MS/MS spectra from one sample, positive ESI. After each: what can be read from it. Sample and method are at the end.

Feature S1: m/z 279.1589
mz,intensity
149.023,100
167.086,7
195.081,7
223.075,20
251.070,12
Tentatively Dibutyl phthalate, CCCCOC(=O)c1ccccc1C(=O)OCCCC or a related isomer (C16H22O4, [M+H]+). Likely class: Benzene and substituted derivatives. Confidence 0.53. RT 13.2 min.
Fragment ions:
149.023: C8H5O3+
167.086: C13H11+
195.081: C14H11O+ (loss of C2H12O3)
Candidates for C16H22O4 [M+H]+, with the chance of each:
Dibutyl phthalate, CCCCOC(=O)c1ccccc1C(=O)OCCCC (53%)
Diisobutyl phthalate, CC(C)COC(=O)c1ccccc1C(=O)OCC(C)C (7%)
MEHP, CCCCC(CC)COC(=O)c1ccccc1C(=O)O (5%)
Octyl hydrogen phthalate, CCCCCCCCOC(=O)c1ccccc1C(=O)O (4%)
something else (31%)

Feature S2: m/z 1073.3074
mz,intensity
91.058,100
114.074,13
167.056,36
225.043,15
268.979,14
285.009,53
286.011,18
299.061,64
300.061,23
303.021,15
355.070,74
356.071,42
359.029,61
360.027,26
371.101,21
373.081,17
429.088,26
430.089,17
Likely siloxane background ion. Confidence 0.95. RT 11.8 min.

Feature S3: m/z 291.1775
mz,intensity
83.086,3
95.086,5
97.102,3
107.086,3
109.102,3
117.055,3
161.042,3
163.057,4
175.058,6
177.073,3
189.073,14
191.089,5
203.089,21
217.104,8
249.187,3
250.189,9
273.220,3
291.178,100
By mass alone: 107.086 C8H11+, 97.102 C7H13+, 95.086 C7H11+. RT 10.3 min.

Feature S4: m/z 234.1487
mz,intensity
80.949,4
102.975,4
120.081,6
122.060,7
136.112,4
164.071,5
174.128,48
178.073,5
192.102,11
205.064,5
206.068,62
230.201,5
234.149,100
Composition C14H20NO2+; not identified further. Confidence 0.99. RT 10.3 min.
Fragment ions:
120.081: C8H10N+
122.060: C7H8NO+
136.112: C9H14N+ (loss of C5H6O2)
164.071: C9H10NO2+ (loss of C5H10)
174.128: C12H16N+ (loss of C2H4O2)
192.102: C11H14NO2+ (loss of C3H6)
234.149: C14H20NO2+ precursor

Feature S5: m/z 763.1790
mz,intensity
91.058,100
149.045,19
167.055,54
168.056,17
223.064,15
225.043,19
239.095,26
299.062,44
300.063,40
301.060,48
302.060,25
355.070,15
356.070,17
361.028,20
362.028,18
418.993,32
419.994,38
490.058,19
By mass alone: 168.056 C10H6N3+, 149.045 C5H9O5+. RT 12.7 min.

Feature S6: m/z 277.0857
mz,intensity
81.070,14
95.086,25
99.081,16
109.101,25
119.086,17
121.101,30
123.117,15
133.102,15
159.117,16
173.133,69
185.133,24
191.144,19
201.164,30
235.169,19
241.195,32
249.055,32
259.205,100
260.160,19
Mass differences fit C2H4 to 249.055. By mass alone: 133.102 C10H13+, 123.117 C9H15+, 121.101 C9H13+, 119.086 C9H11+, 109.101 C8H13+, 99.081 C6H11O+, 95.086 C7H11+, 81.070 C6H9+. RT 10.5 min.

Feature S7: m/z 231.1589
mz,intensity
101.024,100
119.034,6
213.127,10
Ion C12H23O4+, likely [M+H]+ of C12H22O4; structure open. Confidence 0.90. RT 10.2 min.
Fragment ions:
101.024: C4H5O3+
119.034: C4H7O4+
Candidates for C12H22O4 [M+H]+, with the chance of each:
Dibutyl succinate, CCCCOC(=O)CCC(=O)OCCCC (38%)
Di-tert-butyl succinate, CC(C)(C)OC(=O)CCC(=O)OC(C)(C)C (3%)
something else (59%)

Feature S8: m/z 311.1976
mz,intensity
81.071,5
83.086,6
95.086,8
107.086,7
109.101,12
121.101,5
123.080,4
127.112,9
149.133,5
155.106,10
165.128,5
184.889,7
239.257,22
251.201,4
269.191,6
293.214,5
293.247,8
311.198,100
Composition C19H28NaO2+; not identified further. Another ion of the same compound would help confirm this. Confidence 0.97. RT 10.5 min.
Fragment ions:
81.071: C6H9+
83.086: C6H11+
95.086: C7H11+
107.086: C8H11+
109.101: C8H13+
121.101: C9H13+
123.080: C8H11O+
127.112: C8H15O+
149.133: C11H17+
155.106: C9H15O2+
165.128: C11H17O+
251.201: C16H27O2+ (loss of C3HNa)
269.191: C19H25O+ (loss of H3NaO)
311.198: C19H28NaO2+ precursor

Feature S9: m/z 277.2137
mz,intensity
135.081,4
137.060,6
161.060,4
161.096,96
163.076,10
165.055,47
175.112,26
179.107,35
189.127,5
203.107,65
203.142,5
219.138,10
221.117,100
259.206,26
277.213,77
Composition C16H30NaO2+; not identified further. Another ion of the same compound would help confirm this. Some main peaks are unassigned, so the spectrum may be mixed. RT 10.3 min.

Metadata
Source given for the study: environmental samples
Acquired on: Q Exactive
Setting: surface seawater, pier
Method: acidic mobile phase
Material: seawater dissolved organic matter
Study: 2D-DOM I
